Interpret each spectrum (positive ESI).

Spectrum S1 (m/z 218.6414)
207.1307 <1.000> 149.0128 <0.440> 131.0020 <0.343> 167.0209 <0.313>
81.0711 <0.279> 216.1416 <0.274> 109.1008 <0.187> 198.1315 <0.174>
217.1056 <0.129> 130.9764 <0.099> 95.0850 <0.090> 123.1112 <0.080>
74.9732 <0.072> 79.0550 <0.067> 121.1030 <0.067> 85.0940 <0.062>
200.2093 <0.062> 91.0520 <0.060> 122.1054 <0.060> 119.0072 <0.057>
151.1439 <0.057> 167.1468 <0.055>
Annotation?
No formula scored well. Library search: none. RT 9.6 min.

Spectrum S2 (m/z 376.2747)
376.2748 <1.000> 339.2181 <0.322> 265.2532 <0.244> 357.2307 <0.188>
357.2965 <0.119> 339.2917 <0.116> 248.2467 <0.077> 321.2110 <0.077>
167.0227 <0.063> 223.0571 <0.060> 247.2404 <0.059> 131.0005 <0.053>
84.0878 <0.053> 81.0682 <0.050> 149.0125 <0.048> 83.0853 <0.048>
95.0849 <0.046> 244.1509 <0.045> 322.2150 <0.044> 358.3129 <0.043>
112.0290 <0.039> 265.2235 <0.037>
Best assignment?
Fragments with one fitting formula: 95.0849 C7H11+, 83.0853 C6H11+. No formula scored well. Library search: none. RT 9.6 min.

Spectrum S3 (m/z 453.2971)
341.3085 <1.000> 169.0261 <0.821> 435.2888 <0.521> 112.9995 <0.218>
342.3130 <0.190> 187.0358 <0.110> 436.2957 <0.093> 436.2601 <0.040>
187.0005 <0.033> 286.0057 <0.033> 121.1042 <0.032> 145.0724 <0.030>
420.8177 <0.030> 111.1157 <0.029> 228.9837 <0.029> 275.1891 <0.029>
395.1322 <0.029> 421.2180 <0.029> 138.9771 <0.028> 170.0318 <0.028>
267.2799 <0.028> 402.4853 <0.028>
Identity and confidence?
Tentative composition C22H46O7P+. This scan alone may not settle the call. Estimated probability 0.75. RT 9.7 min.
Peaks:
  m/z 435.2888 C22H44O6P+ (loss of H2O)
  m/z 169.0261 C4H10O5P+
  m/z 112.9995 CH6O4P+

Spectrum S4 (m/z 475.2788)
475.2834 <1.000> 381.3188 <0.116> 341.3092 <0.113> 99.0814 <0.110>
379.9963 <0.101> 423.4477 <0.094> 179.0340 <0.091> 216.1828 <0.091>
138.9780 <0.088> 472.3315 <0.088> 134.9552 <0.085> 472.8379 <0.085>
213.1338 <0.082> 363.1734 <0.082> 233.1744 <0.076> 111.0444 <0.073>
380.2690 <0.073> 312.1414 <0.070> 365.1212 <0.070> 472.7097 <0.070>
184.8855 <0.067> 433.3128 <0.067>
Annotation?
Tentative composition C22H45NaO7P+. This scan alone may not settle the call. RT 9.8 min.

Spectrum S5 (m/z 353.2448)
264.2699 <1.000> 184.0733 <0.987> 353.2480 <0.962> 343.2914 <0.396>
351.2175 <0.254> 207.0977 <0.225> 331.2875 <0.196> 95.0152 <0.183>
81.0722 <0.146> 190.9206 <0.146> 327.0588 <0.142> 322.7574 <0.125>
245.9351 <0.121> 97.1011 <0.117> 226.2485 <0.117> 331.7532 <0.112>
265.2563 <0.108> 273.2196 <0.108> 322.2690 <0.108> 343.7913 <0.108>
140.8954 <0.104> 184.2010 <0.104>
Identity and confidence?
Fragments with one fitting formula: 97.1011 C7H13+. No formula scored well. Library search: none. RT 9.9 min.

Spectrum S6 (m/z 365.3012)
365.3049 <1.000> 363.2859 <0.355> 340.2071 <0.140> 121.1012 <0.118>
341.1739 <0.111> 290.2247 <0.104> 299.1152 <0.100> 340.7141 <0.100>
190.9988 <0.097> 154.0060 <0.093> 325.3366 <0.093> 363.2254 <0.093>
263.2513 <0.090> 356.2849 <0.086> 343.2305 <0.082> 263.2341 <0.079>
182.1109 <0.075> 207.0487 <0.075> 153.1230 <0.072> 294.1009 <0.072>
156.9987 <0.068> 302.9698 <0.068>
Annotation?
Tentative composition C21H42NaO3+. This ion alone may not settle the call. RT 10.1 min.

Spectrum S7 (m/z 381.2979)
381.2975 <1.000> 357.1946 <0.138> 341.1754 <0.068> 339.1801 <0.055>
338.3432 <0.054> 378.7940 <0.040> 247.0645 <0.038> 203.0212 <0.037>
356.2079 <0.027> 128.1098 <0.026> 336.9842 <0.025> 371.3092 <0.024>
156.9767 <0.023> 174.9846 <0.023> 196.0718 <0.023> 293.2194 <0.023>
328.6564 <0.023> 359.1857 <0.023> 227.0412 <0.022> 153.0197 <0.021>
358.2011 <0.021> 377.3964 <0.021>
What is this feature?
The ion is C21H42NaO4+. This ion alone may not settle the call. RT 10.3 min.

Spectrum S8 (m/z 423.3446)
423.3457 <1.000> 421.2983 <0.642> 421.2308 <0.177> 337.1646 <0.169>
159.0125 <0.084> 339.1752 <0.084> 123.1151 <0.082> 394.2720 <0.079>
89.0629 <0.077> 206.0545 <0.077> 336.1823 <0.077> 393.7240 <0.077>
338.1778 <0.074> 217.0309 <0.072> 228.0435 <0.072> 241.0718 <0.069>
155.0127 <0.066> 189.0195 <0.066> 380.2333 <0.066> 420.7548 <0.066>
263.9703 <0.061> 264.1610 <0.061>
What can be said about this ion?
Tentative composition C24H48NaO4+. This ion alone may not settle the call. RT 10.4 min.

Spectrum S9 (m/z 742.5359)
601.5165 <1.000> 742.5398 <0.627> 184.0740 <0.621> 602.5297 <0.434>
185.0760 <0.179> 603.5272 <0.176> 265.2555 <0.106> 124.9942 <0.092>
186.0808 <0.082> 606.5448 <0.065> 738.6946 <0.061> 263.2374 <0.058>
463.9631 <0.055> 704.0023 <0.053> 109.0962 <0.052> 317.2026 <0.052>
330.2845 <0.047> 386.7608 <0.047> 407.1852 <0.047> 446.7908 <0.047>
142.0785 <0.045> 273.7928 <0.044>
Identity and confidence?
Tentative composition C41H77NO8P+. RT 10.5 min.

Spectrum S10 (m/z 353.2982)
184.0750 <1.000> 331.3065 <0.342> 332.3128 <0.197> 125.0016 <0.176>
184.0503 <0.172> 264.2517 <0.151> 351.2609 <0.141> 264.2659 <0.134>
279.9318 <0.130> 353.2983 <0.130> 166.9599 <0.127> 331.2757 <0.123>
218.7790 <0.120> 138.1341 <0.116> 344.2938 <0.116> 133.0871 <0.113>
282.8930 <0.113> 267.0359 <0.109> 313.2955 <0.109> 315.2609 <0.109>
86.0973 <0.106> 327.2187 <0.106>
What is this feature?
Fragments with one fitting formula: 133.0871 C6H13O3+, 86.0973 C5H12N+. No formula scored well. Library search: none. RT 10.5 min.

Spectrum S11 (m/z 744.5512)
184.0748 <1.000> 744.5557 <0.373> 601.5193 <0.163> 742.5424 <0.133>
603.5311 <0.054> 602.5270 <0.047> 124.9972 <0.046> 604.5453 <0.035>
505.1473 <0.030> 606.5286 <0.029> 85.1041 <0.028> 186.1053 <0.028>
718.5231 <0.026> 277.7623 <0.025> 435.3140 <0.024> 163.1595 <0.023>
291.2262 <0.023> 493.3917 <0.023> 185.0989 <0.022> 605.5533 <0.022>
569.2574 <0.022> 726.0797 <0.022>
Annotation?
Tentative composition C41H79NO8P+. This scan alone may not settle the call. RT 11.1 min.

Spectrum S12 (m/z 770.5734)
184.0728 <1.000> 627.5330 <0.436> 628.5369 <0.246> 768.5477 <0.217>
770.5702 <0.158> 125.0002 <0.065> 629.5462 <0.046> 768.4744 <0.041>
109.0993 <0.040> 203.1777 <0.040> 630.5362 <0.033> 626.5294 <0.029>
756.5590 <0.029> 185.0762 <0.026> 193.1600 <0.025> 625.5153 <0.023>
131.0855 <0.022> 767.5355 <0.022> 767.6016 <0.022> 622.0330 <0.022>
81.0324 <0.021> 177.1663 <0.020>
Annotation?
Tentative composition C43H81NO8P+. Estimated probability 0.88. RT 11.2 min.
Peaks:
  m/z 770.5702 C43H81NO8P+ (precursor)
  m/z 627.5330 C41H71O4+
  m/z 184.0728 C5H15NO4P+
  m/z 125.0002 C2H6O4P+

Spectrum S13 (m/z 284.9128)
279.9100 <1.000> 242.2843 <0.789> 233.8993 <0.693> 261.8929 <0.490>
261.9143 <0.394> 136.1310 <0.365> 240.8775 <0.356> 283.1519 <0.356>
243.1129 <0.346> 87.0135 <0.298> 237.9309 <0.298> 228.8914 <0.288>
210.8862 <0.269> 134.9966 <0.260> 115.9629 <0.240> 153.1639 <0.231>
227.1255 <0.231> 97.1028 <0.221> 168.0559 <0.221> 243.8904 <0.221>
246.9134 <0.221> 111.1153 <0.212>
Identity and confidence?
No formula scored well. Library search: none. RT 11.2 min.

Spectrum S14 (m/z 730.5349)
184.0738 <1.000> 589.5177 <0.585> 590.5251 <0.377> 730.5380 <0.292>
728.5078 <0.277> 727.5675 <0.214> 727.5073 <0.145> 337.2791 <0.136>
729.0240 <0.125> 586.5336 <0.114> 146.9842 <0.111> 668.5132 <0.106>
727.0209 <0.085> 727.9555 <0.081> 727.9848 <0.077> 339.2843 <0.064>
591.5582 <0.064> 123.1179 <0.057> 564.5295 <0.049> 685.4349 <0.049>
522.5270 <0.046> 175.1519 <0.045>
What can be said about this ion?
Tentative composition C40H77NO8P+. This scan alone may not settle the call. Estimated probability 0.72. RT 11.3 min.
Peaks:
  m/z 730.5380 C40H77NO8P+ (precursor)
  m/z 590.5251 C38H70O4+•
  m/z 589.5177 C38H69O4+
  m/z 586.5336 C35H73NO3P+
  m/z 522.5270 C34H68NO2+
  m/z 184.0738 C5H15NO4P+
  m/z 146.9842 C4H4O4P+
  m/z 123.1179 C9H15+

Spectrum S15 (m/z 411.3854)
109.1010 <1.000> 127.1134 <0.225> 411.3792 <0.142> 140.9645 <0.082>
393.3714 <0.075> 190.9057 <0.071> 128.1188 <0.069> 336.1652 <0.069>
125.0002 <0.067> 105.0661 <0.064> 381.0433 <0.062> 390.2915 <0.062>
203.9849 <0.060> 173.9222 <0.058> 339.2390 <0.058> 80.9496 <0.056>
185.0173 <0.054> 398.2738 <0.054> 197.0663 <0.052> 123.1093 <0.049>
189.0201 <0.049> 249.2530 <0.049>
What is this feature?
The ion is C26H51O3+. This scan alone may not settle the call. Estimated probability 0.95. RT 11.3 min.
Peaks:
  m/z 109.1010 C8H13+

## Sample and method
Organism or sample type: Mus musculus
Mass spectrometer: maXis
Run details: treatment: Streptococcus with PIC; material: small intestine
Data set: CalTech murine model autism study
